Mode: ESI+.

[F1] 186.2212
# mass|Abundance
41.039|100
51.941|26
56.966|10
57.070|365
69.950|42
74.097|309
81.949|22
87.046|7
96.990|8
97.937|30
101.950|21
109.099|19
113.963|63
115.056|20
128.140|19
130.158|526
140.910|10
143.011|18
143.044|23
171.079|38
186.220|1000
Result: Tentative composition C12H28N+. The call may need more than this one scan.
Annotated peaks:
- 41.039: C3H5+
- 57.070: C4H9+
- 74.097: C4H12N+
- 130.158: C8H20N+
- 186.220: C12H28N+ (precursor)

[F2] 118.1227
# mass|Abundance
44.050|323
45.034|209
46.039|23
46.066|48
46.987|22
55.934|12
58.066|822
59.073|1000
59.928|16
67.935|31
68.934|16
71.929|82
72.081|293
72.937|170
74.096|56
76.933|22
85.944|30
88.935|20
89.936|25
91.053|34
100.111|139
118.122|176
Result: Likely N,N-Diethylethanolamine, CCN(CC)CCO (C6H15NO, [M+H]+). Class: Organonitrogen compounds.
Annotated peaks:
- 44.050: C2H6N+
- 45.034: C2H5O+
- 46.066: C2H8N+
- 58.066: C3H8N+
- 72.081: C4H10N+
- 74.096: C4H12N+
- 100.111: C6H14N+
- 118.122: C6H16NO+ (precursor)
Chance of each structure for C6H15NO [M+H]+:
- N,N-Diethylethanolamine, CCN(CC)CCO 0.79
- not listed 0.21

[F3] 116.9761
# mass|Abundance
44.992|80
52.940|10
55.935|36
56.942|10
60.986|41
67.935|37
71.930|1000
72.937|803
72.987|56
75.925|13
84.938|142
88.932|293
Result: Likely inorganic or metal-containing ion.

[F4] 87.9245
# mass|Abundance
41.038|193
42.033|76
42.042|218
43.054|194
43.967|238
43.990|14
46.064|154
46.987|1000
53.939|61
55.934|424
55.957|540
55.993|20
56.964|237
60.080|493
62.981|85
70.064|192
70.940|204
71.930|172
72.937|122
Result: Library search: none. Formula: undetermined.

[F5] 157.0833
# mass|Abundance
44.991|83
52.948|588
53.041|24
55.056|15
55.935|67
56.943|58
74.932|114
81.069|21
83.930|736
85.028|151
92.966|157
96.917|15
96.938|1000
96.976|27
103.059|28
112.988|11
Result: Likely inorganic or metal-containing ion.

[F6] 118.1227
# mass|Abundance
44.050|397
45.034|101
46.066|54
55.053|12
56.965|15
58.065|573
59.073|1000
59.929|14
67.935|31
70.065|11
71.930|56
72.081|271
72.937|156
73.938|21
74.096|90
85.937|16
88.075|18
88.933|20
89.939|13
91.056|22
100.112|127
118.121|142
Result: Likely N,N-Diethylethanolamine, CCN(CC)CCO (C6H15NO, [M+H]+). Class: Organonitrogen compounds.
Annotated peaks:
- 44.050: C2H6N+
- 45.034: C2H5O+
- 46.066: C2H8N+
- 58.065: C3H8N+
- 72.081: C4H10N+
- 74.096: C4H12N+
- 100.112: C6H14N+
- 118.121: C6H16NO+ (precursor)
Chance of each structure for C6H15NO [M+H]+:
- N,N-Diethylethanolamine, CCN(CC)CCO 0.79
- not listed 0.21

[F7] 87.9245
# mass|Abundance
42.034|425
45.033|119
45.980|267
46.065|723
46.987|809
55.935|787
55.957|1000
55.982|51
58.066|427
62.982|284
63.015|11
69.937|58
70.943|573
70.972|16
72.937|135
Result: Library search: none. Formula: undetermined.

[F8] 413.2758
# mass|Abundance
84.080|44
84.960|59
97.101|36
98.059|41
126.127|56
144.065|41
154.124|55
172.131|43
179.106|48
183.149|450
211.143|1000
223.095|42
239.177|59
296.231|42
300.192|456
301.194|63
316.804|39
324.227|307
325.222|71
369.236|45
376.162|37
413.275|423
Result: C20H37N4O5+; most likely C20H36N4O5 as [M+H]+. No structure assigned. Class: Polypeptides.
Annotated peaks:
- 84.080: C5H10N+
- 126.127: C8H16N+
- 144.065: C6H10NO3+
- 179.106: C11H15O2+
- 183.149: C10H19N2O+
- 223.095: C12H15O4+
- 300.192: C14H26N3O4+
- 324.227: C17H30N3O3+
- 325.222: C16H29N4O3+
- 369.236: C19H33N2O5+
- 413.275: C20H37N4O5+ (precursor)
Chance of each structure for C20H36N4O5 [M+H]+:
- CCC(C)C(NC(=O)C1CCCN1C(=O)C(N)CC(C)C)C(=O)NC(C)C(=O)O (in silico) 0.04
- CCC(C)C(N)C(=O)N1CCCC1C(=O)NC(C(=O)NC(C)C(=O)O)C(C)CC (in silico) 0.04
- CC(C)CC(N)C(=O)N1CCCC1C(=O)NC(CC(C)C)C(=O)NC(C)C(=O)O (in silico) 0.04
- not listed 0.88

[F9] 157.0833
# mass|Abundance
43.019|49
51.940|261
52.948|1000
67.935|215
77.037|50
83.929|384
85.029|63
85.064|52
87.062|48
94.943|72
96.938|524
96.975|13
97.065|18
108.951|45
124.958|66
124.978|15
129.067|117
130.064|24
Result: Likely inorganic or metal-containing ion.

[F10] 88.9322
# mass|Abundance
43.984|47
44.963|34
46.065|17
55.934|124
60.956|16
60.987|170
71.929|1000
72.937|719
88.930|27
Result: Likely inorganic or metal-containing ion.

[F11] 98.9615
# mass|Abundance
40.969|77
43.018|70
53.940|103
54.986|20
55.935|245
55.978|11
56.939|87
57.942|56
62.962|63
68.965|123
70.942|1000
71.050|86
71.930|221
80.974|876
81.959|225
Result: Likely inorganic or metal-containing ion.

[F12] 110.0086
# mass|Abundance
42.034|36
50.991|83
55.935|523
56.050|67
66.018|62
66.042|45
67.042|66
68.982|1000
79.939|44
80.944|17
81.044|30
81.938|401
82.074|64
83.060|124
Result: Likely inorganic or metal-containing ion.

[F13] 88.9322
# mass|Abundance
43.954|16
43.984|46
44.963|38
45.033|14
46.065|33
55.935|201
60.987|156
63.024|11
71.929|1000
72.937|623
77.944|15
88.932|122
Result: Likely inorganic or metal-containing ion.

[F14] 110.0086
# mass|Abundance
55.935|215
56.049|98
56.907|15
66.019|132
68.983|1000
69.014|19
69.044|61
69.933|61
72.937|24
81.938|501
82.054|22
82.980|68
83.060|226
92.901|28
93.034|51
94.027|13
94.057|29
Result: Likely inorganic or metal-containing ion.

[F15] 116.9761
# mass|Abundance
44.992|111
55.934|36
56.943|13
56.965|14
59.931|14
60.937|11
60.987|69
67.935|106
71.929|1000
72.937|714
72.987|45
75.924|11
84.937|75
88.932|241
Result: Likely inorganic or metal-containing ion.

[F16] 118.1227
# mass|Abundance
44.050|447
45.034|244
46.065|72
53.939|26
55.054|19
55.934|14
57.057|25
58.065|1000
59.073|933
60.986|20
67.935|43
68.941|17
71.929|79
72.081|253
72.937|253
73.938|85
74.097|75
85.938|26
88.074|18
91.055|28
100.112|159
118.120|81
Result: Likely N,N-Diethylethanolamine, CCN(CC)CCO (C6H15NO, [M+H]+). Class: Organonitrogen compounds.
Annotated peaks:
- 44.050: C2H6N+
- 45.034: C2H5O+
- 46.065: C2H8N+
- 58.065: C3H8N+
- 72.081: C4H10N+
- 74.097: C4H12N+
- 100.112: C6H14N+
Chance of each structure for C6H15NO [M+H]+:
- N,N-Diethylethanolamine, CCN(CC)CCO 0.79
- not listed 0.21

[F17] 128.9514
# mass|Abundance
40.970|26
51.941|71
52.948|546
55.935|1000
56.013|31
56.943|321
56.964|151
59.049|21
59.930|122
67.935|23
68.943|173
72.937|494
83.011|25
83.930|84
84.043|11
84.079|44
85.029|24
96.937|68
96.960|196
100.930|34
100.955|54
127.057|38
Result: Likely inorganic or metal-containing ion.

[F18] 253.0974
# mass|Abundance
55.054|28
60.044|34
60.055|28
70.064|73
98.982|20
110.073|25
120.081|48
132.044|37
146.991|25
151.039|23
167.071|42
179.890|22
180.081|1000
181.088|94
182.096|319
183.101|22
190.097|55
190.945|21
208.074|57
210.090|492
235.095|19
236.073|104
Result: Tentatively Oxcarbazepine, NC(=O)N1c2ccccc2CC(=O)c2ccccc21 (C15H12N2O2, [M+H]+). Class: Benzazepines.
Annotated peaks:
- 180.081: C13H10N+
- 182.096: C13H12N+
- 208.074: C14H10NO+
Chance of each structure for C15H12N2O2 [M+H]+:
- Oxcarbazepine, NC(=O)N1c2ccccc2CC(=O)c2ccccc21 0.59
- Carbamazepine-10,11-epoxide, NC(=O)N1c2ccccc2C2OC2c2ccccc21 0.19
- not listed 0.22

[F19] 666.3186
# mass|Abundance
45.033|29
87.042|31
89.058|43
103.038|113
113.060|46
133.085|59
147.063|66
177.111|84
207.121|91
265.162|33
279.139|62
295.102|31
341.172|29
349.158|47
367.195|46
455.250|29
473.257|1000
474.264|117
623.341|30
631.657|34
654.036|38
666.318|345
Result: C26H52NO18+; most likely C26H48O18 as [M+NH4]+. No structure assigned. Class: Organooxygen compounds.
Annotated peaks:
- 103.038: C4H7O3+
- 113.060: C6H9O2+
- 133.085: C6H13O3+
- 367.195: C16H31O9+
- 473.257: C20H41O12+
- 666.318: C26H52NO18+ (precursor)
Chance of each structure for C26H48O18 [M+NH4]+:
- O=C(COCCOCCOCCOCCOCCOCCOCCOCCOCCO)OC1OC(C(=O)O)C(O)C(O)C1O (in silico) 0.16
- not listed 0.84

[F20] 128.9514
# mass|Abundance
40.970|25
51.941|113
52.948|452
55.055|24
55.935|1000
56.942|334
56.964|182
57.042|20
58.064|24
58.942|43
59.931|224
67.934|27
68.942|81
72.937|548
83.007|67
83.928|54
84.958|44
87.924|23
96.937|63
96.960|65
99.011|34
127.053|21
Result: Likely inorganic or metal-containing ion.

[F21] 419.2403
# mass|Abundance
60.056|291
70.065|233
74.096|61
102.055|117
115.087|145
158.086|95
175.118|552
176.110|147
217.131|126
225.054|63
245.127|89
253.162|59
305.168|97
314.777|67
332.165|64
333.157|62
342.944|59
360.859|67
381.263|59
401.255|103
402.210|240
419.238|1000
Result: C20H31N6O4+; most likely C20H30N6O4 as [M+H]+. No structure assigned.
Annotated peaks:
- 70.065: C4H8N+
- 74.096: C4H12N+
- 102.055: C4H8NO2+
- 115.087: C5H11N2O+
- 175.118: C6H15N4O2+
- 217.131: C11H15N5+•
- 225.054: C14H9O3+
- 245.127: C14H17N2O2+
- 253.162: C7H21N6O4+
- 333.157: C19H19N5O+•
- 419.238: C20H31N6O4+ (precursor)
Chance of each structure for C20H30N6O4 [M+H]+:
- prolylphenylalanylarginine, NC(N)=NCCCC(NC(=O)C(Cc1ccccc1)NC(=O)C1CCCN1)C(=O)O 0.39
- not listed 0.61

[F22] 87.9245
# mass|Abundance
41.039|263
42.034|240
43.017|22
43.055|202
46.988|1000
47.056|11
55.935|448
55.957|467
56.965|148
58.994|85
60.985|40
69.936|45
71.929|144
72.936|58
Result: Likely inorganic or metal-containing ion.

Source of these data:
Sample origin: Homo sapiens
MS platform: 6545 Q-TOF LC/MS
Project: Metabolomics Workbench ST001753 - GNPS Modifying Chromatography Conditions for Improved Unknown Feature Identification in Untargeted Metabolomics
